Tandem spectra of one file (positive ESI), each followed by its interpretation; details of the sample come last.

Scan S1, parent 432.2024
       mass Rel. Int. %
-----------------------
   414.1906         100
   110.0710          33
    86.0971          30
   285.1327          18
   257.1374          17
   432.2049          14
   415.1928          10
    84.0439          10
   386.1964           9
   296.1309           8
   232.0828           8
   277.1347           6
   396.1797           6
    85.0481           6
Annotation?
Losses from the precursor: H2O to 414.1906. Small ions: 110.0710 C5H8N3+, 84.0439 C4H6NO+. Often a marker: 110.0710 (histidine immonium); isomers are possible. Retention time: 16.2 min.

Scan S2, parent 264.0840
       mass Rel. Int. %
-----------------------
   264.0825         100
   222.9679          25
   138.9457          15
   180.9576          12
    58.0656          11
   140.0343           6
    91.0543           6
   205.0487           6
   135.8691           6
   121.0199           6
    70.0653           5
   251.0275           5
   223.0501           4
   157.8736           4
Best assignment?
Small ions: 140.0343 C6H6NO3+, 91.0543 C7H7+, 70.0653 C4H8N+, 58.0656 C3H8N+. Often a marker: 91.0543 (benzyl or tropylium), 70.0653 (proline immonium); isomers are possible. Retention time: 16.4 min.

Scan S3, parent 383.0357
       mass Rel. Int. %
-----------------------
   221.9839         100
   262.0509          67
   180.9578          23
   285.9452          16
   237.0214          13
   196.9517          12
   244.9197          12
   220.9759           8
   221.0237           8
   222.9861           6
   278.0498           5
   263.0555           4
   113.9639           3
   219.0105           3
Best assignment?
Likely inorganic or metal-containing ion. Estimated probability 0.80. Retention time: 16.4 min.

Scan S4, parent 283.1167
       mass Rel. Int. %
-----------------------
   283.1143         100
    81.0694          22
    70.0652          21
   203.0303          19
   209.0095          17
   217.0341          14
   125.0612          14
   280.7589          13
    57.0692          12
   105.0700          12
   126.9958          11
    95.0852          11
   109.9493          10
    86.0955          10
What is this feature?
Small ions: 105.0700 C8H9+, 95.0852 C7H11+, 81.0694 C6H9+, 70.0652 C4H8N+, 57.0692 C4H9+. Often a marker: 70.0652 (proline immonium); isomers are possible. Retention time: 16.4 min.

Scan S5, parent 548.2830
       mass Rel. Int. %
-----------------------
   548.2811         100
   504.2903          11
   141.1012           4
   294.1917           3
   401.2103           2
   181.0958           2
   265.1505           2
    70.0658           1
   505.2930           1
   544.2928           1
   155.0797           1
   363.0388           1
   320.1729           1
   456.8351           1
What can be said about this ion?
Losses from the precursor: CO2 to 504.2903. Retention time: 16.4 min.

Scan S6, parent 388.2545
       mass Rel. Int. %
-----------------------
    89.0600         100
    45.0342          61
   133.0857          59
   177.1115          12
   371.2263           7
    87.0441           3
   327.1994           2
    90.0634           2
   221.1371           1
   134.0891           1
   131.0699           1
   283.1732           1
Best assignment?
Likely Octaethylene glycol, OCCOCCOCCOCCOCCOCCOCCOCCO (C16H34O9, [M+NH4]+). Class: Organooxygen compounds. Estimated probability 0.87. Retention time: 16.5 min.
Peak assignments: m/z 371.2263 C16H35O9+ loss of NH3; m/z 177.1115 C8H17O4+ (piece *CCOCCOCCOCCO); m/z 133.0857 C6H13O3+ (piece *CCOCCOCCO); m/z 89.0600 C4H9O2+ (piece *CCOCCO); m/z 45.0342 C2H5O+
Ranked candidates for C16H34O9 [M+NH4]+: Octaethylene glycol, OCCOCCOCCOCCOCCOCCOCCOCCO (0.87); none of these (0.13)

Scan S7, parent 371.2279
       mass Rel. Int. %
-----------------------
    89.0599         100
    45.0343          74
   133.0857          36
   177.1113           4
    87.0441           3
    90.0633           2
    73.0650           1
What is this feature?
Likely Octaethylene glycol, OCCOCCOCCOCCOCCOCCOCCOCCO (C16H34O9, [M+H]+). Class: Organooxygen compounds. Estimated probability 0.86. Retention time: 16.5 min.
Peak assignments: m/z 177.1113 C8H17O4+ (piece *CCOCCOCCOCCO); m/z 133.0857 C6H13O3+ (piece *CCOCCOCCO); m/z 89.0599 C4H9O2+ (piece *CCOCCO); m/z 45.0343 C2H5O+
Ranked candidates for C16H34O9 [M+H]+: Octaethylene glycol, OCCOCCOCCOCCOCCOCCOCCOCCO (0.86); none of these (0.14)

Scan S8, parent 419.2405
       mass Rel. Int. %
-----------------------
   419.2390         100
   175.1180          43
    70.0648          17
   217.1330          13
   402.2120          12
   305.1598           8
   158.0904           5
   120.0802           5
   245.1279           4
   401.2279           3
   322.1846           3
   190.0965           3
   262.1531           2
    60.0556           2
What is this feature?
[M+H]+ of C20H30N6O4; a weak lead is prolylphenylalanylarginine, NC(N)=NCCCC(NC(=O)C(Cc1ccccc1)NC(=O)C1CCCN1)C(=O)O or something close to it. Class: Polypeptides. Estimated probability 0.52. Retention time: 16.5 min.
Peak assignments: m/z 419.2390 precursor; m/z 402.2120 C20H28N5O4+ loss of NH3; m/z 401.2279 C20H29N6O3+ loss of H2O; m/z 305.1598 C15H21N4O3+; m/z 245.1279 C14H17N2O2+; m/z 217.1330 C13H17N2O+; m/z 190.0965 C10H12N3O+; m/z 175.1180 C6H15N4O2+; m/z 120.0802 C8H10N+; m/z 70.0648 C4H8N+
Ranked candidates for C20H30N6O4 [M+H]+: prolylphenylalanylarginine, NC(N)=NCCCC(NC(=O)C(Cc1ccccc1)NC(=O)C1CCCN1)C(=O)O (0.44); none of these (0.56)

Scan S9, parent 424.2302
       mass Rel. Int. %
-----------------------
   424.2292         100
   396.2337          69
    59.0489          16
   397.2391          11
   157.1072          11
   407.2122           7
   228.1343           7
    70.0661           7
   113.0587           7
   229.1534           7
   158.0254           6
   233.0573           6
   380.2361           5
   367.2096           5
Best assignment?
Losses from the precursor: CO to 396.2337. Small ions: 59.0489 C3H7O+. Retention time: 16.6 min.

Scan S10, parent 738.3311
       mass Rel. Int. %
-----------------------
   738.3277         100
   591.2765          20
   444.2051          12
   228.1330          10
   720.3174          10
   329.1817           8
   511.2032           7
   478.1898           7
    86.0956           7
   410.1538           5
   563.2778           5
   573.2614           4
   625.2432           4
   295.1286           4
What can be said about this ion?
Ion C32H48N7O13+, likely [M+H]+ of C32H47N7O13; structure open. Estimated probability 0.84. Retention time: 16.6 min.
Peak assignments: m/z 738.3277 precursor; m/z 720.3174 C32H46N7O12+ loss of H2O; m/z 625.2432 C26H37N6O12+; m/z 573.2614 C26H41N2O12+; m/z 563.2778 C25H43N2O12+; m/z 511.2032 C22H31N4O10+; m/z 410.1538 C18H24N3O8+; m/z 329.1817 C14H25N4O5+; m/z 228.1330 C10H18N3O3+; m/z 86.0956 C5H12N+
Ranked candidates for C32H47N7O13 [M+H]+: CCC(C)C(N)C(=O)NC(CC(N)=O)C(=O)NC(C(=O)NC(CC(=O)O)C(=O)NC(Cc1ccccc1)C(=O)NC(CCC(=O)O)C(=O)O)C(C)O (in silico) (0.08); CC(C)CC(N)C(=O)NC(CC(N)=O)C(=O)NC(C(=O)NC(CC(=O)O)C(=O)NC(Cc1ccccc1)C(=O)NC(CCC(=O)O)C(=O)O)C(C)O (in silico) (0.04); none of these (0.88)

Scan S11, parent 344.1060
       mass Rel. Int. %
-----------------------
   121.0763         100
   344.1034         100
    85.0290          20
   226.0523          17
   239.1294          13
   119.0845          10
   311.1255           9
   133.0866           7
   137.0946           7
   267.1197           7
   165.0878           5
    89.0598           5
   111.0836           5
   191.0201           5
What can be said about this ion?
Ranked ion formulas (unconfirmed): C17H18N3O3S+, score 0.76. The first would be C17H17N3O3S as [M+H]+. Assuming C17H18N3O3S+: peaks explained: 226.0523 C10H12NO3S+, 121.0763 C7H9N2+, 119.0845 C9H11+, 85.0290 C4H5O2+. Retention time: 16.7 min.

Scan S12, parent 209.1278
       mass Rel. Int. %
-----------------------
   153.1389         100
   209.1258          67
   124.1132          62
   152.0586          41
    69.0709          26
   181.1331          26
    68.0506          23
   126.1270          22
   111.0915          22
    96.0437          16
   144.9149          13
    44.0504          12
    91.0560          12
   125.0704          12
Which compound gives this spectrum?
Losses from the precursor: CO to 181.1331. Small ions: 153.1389 C9H17N2+, 126.1270 C8H16N+, 111.0915 C6H11N2+. Retention time: 16.7 min.

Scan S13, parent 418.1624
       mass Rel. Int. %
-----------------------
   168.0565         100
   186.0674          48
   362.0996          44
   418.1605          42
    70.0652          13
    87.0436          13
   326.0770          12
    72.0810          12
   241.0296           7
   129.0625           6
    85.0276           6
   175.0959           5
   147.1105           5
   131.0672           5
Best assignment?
Ion C19H29ClNO7+, likely [M+H]+ of C19H28ClNO7; structure open. Estimated probability 0.76. Retention time: 16.8 min.
Peak assignments: m/z 418.1605 precursor; m/z 362.0996 C15H21ClNO7+ loss of C4H8; m/z 186.0674 C9H13ClNO+; m/z 175.0959 C8H15O4+; m/z 168.0565 C9H11ClN+; m/z 87.0436 C4H7O2+; m/z 85.0276 C4H5O2+; m/z 72.0810 C4H10N+; m/z 70.0652 C4H8N+
Ranked candidates for C19H28ClNO7 [M+H]+: CC(NC(C)(C)C)C(OC1OC(C(=O)O)C(O)C(O)C1O)c1cccc(Cl)c1 (0.45); CC(C(O)c1cccc(Cl)c1)N(C1OC(C(=O)O)C(O)C(O)C1O)C(C)(C)C (0.15); none of these (0.40)

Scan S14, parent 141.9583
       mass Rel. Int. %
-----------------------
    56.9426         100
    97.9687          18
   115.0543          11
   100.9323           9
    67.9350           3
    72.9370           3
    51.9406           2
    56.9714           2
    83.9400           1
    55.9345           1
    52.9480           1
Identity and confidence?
Likely inorganic or metal-containing ion. Estimated probability 0.80. Retention time: 16.8 min.

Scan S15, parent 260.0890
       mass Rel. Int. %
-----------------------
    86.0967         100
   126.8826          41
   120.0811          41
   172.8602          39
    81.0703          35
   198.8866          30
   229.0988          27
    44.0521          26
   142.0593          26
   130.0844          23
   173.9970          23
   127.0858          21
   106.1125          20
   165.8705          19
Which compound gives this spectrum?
Best ion formula, uncertain: C12H15NNaO4+. Some main peaks are unassigned, so the spectrum may be mixed. Retention time: 16.8 min.

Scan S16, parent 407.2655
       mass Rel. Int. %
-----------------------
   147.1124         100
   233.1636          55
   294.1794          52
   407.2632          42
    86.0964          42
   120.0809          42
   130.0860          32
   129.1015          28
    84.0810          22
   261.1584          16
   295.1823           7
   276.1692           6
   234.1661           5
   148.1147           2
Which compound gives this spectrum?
[M+H]+ of C21H34N4O4; a weak lead is leucylphenylalanyllysine, CC(C)CC(N)C(=O)NC(Cc1ccccc1)C(=O)NC(CCCCN)C(=O)O or something close to it. Class: Polypeptides. Estimated probability 0.53. Retention time: 16.9 min.
Peak assignments: m/z 407.2632 precursor; m/z 294.1794 C15H24N3O3+; m/z 276.1692 C15H22N3O2+; m/z 261.1584 C15H21N2O2+; m/z 233.1636 C14H21N2O+; m/z 147.1124 C6H15N2O2+; m/z 130.0860 C6H12NO2+; m/z 129.1015 C6H13N2O+; m/z 120.0809 C8H10N+; m/z 86.0964 C5H12N+; m/z 84.0810 C5H10N+
Ranked candidates for C21H34N4O4 [M+H]+: isoleucylphenylalanyllysine, CCC(C)C(N)C(=O)NC(Cc1ccccc1)C(=O)NC(CCCCN)C(=O)O (0.08); leucylphenylalanyllysine, CC(C)CC(N)C(=O)NC(Cc1ccccc1)C(=O)NC(CCCCN)C(=O)O (0.06); none of these (0.86)

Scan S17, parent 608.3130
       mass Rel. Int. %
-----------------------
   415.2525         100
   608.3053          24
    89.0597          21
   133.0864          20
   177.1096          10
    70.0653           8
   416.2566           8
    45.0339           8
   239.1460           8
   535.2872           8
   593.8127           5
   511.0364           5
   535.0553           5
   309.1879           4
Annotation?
Small ions: 133.0864 C6H13O3+, 89.0597 C4H9O2+, 70.0653 C4H8N+, 45.0339 C2H5O+. Often a marker: 133.0864 (polyethylene glycol unit), 89.0597 (polyethylene glycol unit); isomers are possible. Retention time: 17.1 min.

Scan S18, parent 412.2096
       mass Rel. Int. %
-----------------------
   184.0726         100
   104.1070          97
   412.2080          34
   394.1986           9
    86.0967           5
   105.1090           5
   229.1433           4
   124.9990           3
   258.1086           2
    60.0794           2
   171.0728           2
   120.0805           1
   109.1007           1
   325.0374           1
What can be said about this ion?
A weak lead: LPC 9:1;O, C17H34NO8P, [M+H]+. Estimated probability 0.74. Retention time: 17.1 min.
Peak assignments: m/z 412.2080 precursor; m/z 394.1986 C17H33NO7P+ loss of H2O; m/z 229.1433 C12H21O4+; m/z 184.0726 C5H15NO4P+; m/z 104.1070 C5H14NO+; m/z 86.0967 C5H12N+

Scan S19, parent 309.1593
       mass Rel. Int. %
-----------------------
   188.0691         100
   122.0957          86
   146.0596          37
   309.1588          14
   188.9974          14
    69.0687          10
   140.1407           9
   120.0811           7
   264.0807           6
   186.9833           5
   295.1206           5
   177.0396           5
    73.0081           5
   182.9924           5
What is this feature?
Ion C19H21N2O2+, likely [M+H]+ of C19H20N2O2; structure open. Estimated probability 0.94. Retention time: 17.2 min.
Peak assignments: m/z 309.1588 precursor; m/z 146.0596 C9H8NO+; m/z 122.0957 C8H12N+; m/z 120.0811 C8H10N+

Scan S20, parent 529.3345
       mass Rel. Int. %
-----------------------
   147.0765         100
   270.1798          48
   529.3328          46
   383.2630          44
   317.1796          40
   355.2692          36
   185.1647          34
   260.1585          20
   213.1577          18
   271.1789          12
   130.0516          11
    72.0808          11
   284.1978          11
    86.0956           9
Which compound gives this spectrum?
Ion C24H45N6O7+, likely [M+H]+ of C24H44N6O7; structure open. Class: Polypeptides. Estimated probability 0.88. Retention time: 17.2 min.
Peak assignments: m/z 529.3328 precursor; m/z 383.2630 C19H35N4O4+; m/z 355.2692 C18H35N4O3+; m/z 271.1789 C17H23N2O+; m/z 270.1798 C13H24N3O3+; m/z 185.1647 C10H21N2O+; m/z 147.0765 C5H11N2O3+; m/z 130.0516 C8H6N2+•; m/z 86.0956 C5H12N+; m/z 72.0808 C4H10N+

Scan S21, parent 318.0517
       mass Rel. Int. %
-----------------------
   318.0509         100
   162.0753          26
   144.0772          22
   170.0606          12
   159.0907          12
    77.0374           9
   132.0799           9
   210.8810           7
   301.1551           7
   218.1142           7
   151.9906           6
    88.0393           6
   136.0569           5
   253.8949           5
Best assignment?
Ion formula C12H13N3NaO4S+; adduct and structure open. This ion alone may not settle the call. Retention time: 17.2 min.

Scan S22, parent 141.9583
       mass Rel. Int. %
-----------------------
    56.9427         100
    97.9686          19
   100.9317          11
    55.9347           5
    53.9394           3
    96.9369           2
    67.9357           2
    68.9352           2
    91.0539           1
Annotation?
Likely inorganic or metal-containing ion. Estimated probability 0.80. Retention time: 17.3 min.

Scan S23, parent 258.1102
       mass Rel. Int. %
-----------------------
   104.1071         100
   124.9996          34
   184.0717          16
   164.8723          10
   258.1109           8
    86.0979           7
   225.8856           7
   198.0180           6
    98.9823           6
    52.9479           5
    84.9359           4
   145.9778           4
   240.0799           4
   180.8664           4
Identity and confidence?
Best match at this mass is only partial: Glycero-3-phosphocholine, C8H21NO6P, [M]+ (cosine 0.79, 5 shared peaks). Ranked ion formulas (unconfirmed): C8H21NO6P+, score 0.16. Small ions: 104.1071 C5H14NO+. Often a marker: 104.1071 (choline); isomers are possible. Retention time: 17.4 min.

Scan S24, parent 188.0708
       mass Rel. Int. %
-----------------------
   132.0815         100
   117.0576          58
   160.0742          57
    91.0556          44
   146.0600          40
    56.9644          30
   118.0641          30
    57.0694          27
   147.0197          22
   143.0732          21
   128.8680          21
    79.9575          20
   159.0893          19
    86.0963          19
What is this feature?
Ion formula C11H10NO2+; adduct and structure open. Retention time: 17.6 min.

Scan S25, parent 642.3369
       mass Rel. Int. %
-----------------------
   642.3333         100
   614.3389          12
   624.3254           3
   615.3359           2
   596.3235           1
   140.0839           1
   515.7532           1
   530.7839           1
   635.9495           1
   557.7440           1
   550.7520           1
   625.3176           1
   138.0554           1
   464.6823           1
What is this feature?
Losses from the precursor: H2O to 624.3254, CO to 614.3389. Small ions: 138.0554 C7H8NO2+. Retention time: 17.8 min.

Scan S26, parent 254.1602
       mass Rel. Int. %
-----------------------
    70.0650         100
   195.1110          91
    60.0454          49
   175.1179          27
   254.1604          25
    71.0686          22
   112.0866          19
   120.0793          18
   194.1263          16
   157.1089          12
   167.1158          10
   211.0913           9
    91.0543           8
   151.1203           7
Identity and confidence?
Best ion formula, uncertain: C10H24NO6+. This spectrum alone may not be enough to confirm it. Retention time: 17.9 min.

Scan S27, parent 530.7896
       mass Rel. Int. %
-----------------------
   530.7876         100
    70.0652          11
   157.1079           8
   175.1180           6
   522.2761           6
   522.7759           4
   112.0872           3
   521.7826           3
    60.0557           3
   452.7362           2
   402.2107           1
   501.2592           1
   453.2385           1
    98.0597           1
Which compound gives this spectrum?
Small ions: 157.1079 C6H13N4O+, 70.0652 C4H8N+. Often a marker: 70.0652 (proline immonium); isomers are possible. Retention time: 17.9 min.

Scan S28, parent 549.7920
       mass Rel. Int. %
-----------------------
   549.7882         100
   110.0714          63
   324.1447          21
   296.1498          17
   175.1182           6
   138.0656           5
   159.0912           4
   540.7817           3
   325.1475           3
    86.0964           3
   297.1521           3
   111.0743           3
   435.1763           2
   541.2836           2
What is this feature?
Small ions: 159.0912 C10H11N2+, 138.0656 C6H8N3O+. Retention time: 18.0 min.

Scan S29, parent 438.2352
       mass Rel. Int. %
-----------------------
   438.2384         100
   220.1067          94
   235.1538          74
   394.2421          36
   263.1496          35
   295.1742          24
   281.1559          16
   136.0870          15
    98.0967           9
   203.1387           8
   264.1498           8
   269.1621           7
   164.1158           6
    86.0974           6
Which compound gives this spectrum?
Small ions: 98.0967 C6H12N+. Retention time: 18.2 min.

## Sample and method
Organism or sample type: Homo sapiens
Mass spectrometer: 6545 Q-TOF LC/MS
Study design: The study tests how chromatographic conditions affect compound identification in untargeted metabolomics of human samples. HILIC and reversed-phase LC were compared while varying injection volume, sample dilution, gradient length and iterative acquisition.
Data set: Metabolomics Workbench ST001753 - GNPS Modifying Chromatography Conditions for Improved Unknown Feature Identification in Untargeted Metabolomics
Keywords: GNPS
